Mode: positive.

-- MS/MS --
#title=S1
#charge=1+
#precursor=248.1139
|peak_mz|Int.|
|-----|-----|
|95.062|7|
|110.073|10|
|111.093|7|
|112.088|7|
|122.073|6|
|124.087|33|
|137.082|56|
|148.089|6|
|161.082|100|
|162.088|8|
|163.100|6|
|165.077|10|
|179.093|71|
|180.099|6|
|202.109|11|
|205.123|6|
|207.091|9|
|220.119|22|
Tentative composition C11H14N5O2+. Eluted at 444 s.
Annotated peaks: 124.087: C6H10N3+ | 137.082: C6H9N4+ | 161.082: C8H9N4+ (loss of C3H5NO2) | 165.077: C7H9N4O+ (loss of C4H5NO) | 179.093: C8H11N4O+ (loss of C3H3NO) | 202.109: C10H12N5+ (loss of CH2O2) | 220.119: C10H14N5O+ (loss of CO)

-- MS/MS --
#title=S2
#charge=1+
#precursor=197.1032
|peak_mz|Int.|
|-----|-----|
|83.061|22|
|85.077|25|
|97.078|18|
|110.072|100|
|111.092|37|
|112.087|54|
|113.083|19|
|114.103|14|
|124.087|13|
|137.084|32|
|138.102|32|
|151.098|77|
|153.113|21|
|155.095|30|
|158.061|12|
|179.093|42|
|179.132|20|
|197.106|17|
C8H13N4O2+; most likely C8H12N4O2 as [M+H]+. No structure assigned. Eluted at 442 s.
Candidates for C8H12N4O2 [M+H]+, with the chance of each: 2-acetamido-3-(1H-imidazol-5-yl)propanamide, CC(=O)NC(Cc1cnc[nH]1)C(N)=O 0.09 | N-acetyl-2-amino-3-(1H-imidazol-5-yl)propanamide, CC(=O)NC(=O)C(N)Cc1cnc[nH]1 0.06 | CC(=N)NC(Cc1cnc[nH]1)C(=O)O (in silico) 0.03 | not listed 0.82
Annotated peaks: 83.061: C4H7N2+ | 85.077: C4H9N2+ | 110.072: C5H8N3+ (loss of C3H5NO2) | 111.092: C6H11N2+ (loss of C2H2N2O2) | 112.087: C5H10N3+ (loss of C3H3NO2) | 113.083: C4H9N4+ (loss of C4H4O2) | 114.103: C5H12N3+ (loss of C3HNO2) | 124.087: C6H10N3+ (loss of C2H3NO2) | 138.102: C7H12N3+ (loss of CHNO2) | 151.098: C7H11N4+ (loss of CH2O2) | 153.113: C7H13N4+ (loss of CO2) | 179.093: C8H11N4O+ (loss of H2O)

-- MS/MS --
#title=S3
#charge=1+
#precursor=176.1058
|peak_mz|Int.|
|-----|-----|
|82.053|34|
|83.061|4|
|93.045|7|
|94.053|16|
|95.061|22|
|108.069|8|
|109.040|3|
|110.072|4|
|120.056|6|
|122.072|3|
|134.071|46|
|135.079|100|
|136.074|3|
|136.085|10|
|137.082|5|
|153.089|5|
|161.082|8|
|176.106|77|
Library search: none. No confident formula. Fragments with one fitting formula: 134.071 C7H8N3+. Eluted at 443 s.

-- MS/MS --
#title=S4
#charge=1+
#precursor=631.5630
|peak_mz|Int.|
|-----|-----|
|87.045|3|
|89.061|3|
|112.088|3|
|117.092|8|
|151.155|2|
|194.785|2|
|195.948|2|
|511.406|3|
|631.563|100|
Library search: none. No confident formula. Fragments with one fitting formula: 117.092 C6H13O2+, 89.061 C4H9O2+, 87.045 C4H7O2+. Often a marker: 89.061 (polyethylene glycol unit); isomers are possible. Eluted at 433 s.

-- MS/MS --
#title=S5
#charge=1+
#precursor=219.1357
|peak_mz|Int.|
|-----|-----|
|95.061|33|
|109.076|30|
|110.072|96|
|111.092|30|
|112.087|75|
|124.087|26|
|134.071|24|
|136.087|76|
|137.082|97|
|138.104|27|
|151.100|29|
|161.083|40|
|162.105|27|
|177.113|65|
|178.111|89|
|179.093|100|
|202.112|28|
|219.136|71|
Composition C10H15N6+; not identified further. Eluted at 445 s.
Annotated peaks: 95.061: C5H7N2+ | 109.076: C6H9N2+ | 110.072: C5H8N3+ | 111.092: C6H11N2+ | 112.087: C5H10N3+ | 124.087: C6H10N3+ (loss of C4H5N3) | 134.071: C7H8N3+ (loss of C3H7N3) | 136.087: C7H10N3+ (loss of C3H5N3) | 137.082: C6H9N4+ (loss of C4H6N2) | 161.083: C8H9N4+ (loss of C2H6N2) | 219.136: precursor

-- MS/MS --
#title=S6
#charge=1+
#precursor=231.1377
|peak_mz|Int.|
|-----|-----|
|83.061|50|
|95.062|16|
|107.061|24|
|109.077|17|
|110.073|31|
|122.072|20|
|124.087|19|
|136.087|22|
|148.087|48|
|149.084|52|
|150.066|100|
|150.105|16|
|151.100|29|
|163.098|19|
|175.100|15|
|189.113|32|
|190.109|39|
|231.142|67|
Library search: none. No confident formula. Fragments with one fitting formula: 83.061 C4H7N2+. Eluted at 437 s.

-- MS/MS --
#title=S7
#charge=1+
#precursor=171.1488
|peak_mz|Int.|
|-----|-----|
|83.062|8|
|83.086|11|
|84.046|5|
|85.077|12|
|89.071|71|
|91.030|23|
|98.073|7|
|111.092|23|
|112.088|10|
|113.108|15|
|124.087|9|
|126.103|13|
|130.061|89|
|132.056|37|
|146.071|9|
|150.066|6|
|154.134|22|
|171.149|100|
Tentative composition C9H19N2O+. This scan alone may not settle the call. Eluted at 440 s.

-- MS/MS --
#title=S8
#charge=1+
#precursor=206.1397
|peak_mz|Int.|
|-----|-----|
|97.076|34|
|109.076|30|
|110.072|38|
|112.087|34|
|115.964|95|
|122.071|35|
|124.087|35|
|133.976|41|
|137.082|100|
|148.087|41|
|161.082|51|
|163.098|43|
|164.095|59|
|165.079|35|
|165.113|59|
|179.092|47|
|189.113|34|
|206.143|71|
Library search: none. No confident formula. Neutral losses: NH3 to 189.113, C2H7N to 161.082. Fragments with one fitting formula: 148.087 C8H10N3+, 109.076 C6H9N2+, 97.076 C5H9N2+. Eluted at 432 s.

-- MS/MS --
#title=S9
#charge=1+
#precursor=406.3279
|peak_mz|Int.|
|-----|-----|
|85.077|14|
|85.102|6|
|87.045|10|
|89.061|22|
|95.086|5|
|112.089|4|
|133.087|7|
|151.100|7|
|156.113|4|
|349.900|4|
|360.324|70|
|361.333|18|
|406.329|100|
C23H45NNaO3+; most likely C23H45NO3 as [M+Na]+. No structure assigned. This scan alone may not settle the call. Eluted at 439 s.
Candidates for C23H45NO3 [M+Na]+, with the chance of each: Serinolamide A, CCCCCCCCCCCCCC=CCCC(=O)N(C)C(CO)COC 0.11 | 11-(dodecanoylamino)undecanoic acid, CCCCCCCCCCCC(=O)NCCCCCCCCCCC(=O)O 0.03 | not listed 0.86
Annotated peaks: 85.102: C6H13+ | 87.045: C4H7O2+ | 95.086: C7H11+ | 360.324: C22H43NNaO+ (loss of CH2O2) | 406.329: precursor

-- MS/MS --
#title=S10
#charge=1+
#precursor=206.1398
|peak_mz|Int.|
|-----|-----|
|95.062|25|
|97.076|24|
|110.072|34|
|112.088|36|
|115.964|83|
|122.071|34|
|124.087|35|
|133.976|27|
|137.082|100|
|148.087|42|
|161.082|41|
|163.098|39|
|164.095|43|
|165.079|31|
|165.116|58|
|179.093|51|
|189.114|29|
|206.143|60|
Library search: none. No confident formula. Neutral losses: NH3 to 189.114, C2H7N to 161.082. Fragments with one fitting formula: 148.087 C8H10N3+, 97.076 C5H9N2+. Eluted at 444 s.

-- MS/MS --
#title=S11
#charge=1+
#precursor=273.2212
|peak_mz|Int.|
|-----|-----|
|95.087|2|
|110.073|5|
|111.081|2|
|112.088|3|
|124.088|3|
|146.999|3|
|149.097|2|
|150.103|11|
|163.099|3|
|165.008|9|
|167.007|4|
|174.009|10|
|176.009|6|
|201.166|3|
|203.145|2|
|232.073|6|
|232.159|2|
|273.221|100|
Tentative composition C19H29O+. This scan alone may not settle the call. Eluted at 437 s.

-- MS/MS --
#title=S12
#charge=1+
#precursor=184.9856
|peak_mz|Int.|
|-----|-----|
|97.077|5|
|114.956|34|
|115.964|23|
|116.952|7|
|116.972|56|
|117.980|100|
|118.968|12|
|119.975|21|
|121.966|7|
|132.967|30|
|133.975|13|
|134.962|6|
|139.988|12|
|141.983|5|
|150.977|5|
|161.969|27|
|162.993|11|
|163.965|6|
Likely inorganic or metal-containing ion. Eluted at 439 s.

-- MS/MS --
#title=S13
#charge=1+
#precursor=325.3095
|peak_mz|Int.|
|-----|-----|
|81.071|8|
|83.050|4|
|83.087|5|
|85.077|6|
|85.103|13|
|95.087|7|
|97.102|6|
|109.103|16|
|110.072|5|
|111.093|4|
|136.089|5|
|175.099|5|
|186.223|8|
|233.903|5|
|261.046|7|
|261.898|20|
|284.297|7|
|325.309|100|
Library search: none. No confident formula. Fragments with one fitting formula: 97.102 C7H13+, 95.087 C7H11+, 85.077 C4H9N2+, 83.050 C5H7O+. Eluted at 432 s.

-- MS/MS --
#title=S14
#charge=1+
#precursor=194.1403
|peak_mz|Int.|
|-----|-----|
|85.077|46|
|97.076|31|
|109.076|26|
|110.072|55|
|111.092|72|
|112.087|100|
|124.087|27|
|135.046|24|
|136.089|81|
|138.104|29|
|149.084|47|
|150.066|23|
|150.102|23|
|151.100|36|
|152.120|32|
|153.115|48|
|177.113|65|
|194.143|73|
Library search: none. No confident formula. Neutral losses: NH3 to 177.113. Fragments with one fitting formula: 150.102 C8H12N3+, 111.092 C6H11N2+, 109.076 C6H9N2+, 97.076 C5H9N2+, 85.077 C4H9N2+. Eluted at 442 s.

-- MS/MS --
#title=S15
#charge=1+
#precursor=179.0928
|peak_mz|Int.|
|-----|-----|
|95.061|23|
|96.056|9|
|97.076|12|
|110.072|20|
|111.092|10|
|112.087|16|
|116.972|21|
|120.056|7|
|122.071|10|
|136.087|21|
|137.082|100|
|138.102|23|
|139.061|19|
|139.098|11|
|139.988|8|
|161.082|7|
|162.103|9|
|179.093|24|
C8H11N4O+; most likely C8H10N4O as [M+H]+. No structure assigned. Eluted at 445 s.
Annotated peaks: 95.061: C5H7N2+ (loss of C3H4N2O) | 96.056: C4H6N3+ (loss of C4H5NO) | 97.076: C5H9N2+ (loss of C3H2N2O) | 110.072: C5H8N3+ (loss of C3H3NO) | 111.092: C6H11N2+ (loss of C2N2O) | 112.087: C5H10N3+ (loss of C3HNO) | 120.056: C6H6N3+ (loss of C2H5NO) | 122.071: C6H8N3+ (loss of C2H3NO) | 136.087: C7H10N3+ (loss of HNCO) | 137.082: C6H9N4+ (loss of C2H2O) | 139.061: C5H7N4O+ (loss of C3H4) | 161.082: C8H9N4+ (loss of H2O) | 179.093: precursor

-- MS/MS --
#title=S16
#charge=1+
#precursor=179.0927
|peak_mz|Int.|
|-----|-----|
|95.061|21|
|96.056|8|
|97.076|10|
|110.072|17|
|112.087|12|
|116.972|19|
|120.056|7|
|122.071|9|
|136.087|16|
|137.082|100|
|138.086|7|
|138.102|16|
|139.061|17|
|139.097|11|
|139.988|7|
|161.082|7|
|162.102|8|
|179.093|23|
C8H11N4O+; most likely C8H10N4O as [M+H]+. No structure assigned. Eluted at 433 s.
Annotated peaks: 95.061: C5H7N2+ (loss of C3H4N2O) | 96.056: C4H6N3+ (loss of C4H5NO) | 97.076: C5H9N2+ (loss of C3H2N2O) | 110.072: C5H8N3+ (loss of C3H3NO) | 112.087: C5H10N3+ (loss of C3HNO) | 120.056: C6H6N3+ (loss of C2H5NO) | 122.071: C6H8N3+ (loss of C2H3NO) | 136.087: C7H10N3+ (loss of HNCO) | 137.082: C6H9N4+ (loss of C2H2O) | 139.061: C5H7N4O+ (loss of C3H4) | 161.082: C8H9N4+ (loss of H2O) | 179.093: precursor

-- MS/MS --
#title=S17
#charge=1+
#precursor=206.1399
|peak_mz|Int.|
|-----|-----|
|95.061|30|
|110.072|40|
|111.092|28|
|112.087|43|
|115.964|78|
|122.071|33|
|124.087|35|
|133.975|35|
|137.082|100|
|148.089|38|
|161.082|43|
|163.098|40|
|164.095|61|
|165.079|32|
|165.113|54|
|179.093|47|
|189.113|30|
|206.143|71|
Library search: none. No confident formula. Neutral losses: NH3 to 189.113, C2H7N to 161.082. Fragments with one fitting formula: 111.092 C6H11N2+, 95.061 C5H7N2+. Eluted at 438 s.

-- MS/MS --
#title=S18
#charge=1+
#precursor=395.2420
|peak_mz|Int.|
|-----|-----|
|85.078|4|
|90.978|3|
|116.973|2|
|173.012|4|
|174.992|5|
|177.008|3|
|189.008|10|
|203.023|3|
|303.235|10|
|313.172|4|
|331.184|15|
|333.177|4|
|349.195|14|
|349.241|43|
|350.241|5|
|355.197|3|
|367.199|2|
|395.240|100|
Tentative composition C20H36NaO6+. This scan alone may not settle the call. Eluted at 441 s.

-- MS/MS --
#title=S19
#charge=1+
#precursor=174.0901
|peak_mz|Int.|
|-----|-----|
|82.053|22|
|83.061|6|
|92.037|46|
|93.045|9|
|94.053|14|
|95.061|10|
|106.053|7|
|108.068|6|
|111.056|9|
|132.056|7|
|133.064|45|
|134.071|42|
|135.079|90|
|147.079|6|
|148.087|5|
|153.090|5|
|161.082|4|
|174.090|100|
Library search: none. No confident formula. Fragments with one fitting formula: 132.056 C7H6N3+. Eluted at 431 s.

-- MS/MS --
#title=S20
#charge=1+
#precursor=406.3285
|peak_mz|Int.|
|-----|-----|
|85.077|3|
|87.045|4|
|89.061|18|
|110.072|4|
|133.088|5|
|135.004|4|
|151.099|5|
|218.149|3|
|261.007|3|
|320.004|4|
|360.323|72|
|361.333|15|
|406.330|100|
C23H45NNaO3+; most likely C23H45NO3 as [M+Na]+. No structure assigned. This scan alone may not settle the call. Eluted at 445 s.
Candidates for C23H45NO3 [M+Na]+, with the chance of each: Serinolamide A, CCCCCCCCCCCCCC=CCCC(=O)N(C)C(CO)COC 0.26 | 11-(dodecanoylamino)undecanoic acid, CCCCCCCCCCCC(=O)NCCCCCCCCCCC(=O)O 0.03 | not listed 0.71
Annotated peaks: 360.323: C22H43NNaO+ (loss of CH2O2) | 406.330: precursor

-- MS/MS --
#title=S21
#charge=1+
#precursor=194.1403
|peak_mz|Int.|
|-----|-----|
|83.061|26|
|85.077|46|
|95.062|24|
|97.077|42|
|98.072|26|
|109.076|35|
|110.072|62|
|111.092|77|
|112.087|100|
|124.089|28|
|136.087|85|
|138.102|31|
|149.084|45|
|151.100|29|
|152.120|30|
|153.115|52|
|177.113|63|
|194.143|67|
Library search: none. Candidate ion formulas, none certain: C9H16N5+ (57% of fragment height). Top candidate: [M+H]+ of C9H15N5. If C9H16N5+: fragment formulas: 138.102 C7H12N3+, 136.087 C7H10N3+, 112.087 C5H10N3+, 111.092 C6H11N2+, 110.072 C5H8N3+, 109.076 C6H9N2+, 98.072 C4H8N3+, 85.077 C4H9N2+, 83.061 C4H7N2+. Neutral losses: NH3 to 177.113. Eluted at 435 s.

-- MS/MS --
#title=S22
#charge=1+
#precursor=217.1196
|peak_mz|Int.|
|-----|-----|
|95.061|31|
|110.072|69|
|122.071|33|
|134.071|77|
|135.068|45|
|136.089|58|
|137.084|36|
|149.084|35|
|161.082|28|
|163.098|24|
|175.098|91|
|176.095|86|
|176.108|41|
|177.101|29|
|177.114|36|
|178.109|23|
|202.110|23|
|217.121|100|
Tentative composition C10H13N6+. This scan alone may not settle the call. Eluted at 432 s.

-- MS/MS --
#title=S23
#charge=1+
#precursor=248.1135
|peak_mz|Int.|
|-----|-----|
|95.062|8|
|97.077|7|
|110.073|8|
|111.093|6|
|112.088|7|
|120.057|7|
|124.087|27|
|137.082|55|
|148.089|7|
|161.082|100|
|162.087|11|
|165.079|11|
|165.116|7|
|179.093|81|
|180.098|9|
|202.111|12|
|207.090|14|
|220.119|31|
Tentative composition C11H14N5O2+. Eluted at 438 s.
Annotated peaks: 124.087: C6H10N3+ | 137.082: C6H9N4+ | 161.082: C8H9N4+ (loss of C3H5NO2) | 165.079: C9H11NO2+• | 179.093: C8H11N4O+ (loss of C3H3NO) | 220.119: C10H14N5O+ (loss of CO)

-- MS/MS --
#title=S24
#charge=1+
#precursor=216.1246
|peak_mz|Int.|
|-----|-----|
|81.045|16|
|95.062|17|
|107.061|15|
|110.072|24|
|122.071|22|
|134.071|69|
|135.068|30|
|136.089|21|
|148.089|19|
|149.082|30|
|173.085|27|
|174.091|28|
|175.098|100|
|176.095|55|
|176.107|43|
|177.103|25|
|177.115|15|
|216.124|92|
Composition C11H14N5+; not identified further. This scan alone may not settle the call. Eluted at 443 s.

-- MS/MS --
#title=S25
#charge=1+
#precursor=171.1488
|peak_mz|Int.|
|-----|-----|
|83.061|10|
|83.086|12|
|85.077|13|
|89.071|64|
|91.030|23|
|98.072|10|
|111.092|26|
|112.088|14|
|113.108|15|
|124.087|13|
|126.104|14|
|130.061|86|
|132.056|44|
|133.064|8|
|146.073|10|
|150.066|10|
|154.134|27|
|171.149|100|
Tentative composition C9H19N2O+. This scan alone may not settle the call. Eluted at 434 s.

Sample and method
Listed for the study as a whole: Homo sapiens, environmental samples
Mass spectrometer: Orbitrap (Q-Exactive)
Preparation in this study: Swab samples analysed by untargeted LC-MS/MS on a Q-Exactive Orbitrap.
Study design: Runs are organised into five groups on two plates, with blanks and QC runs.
Material: swab
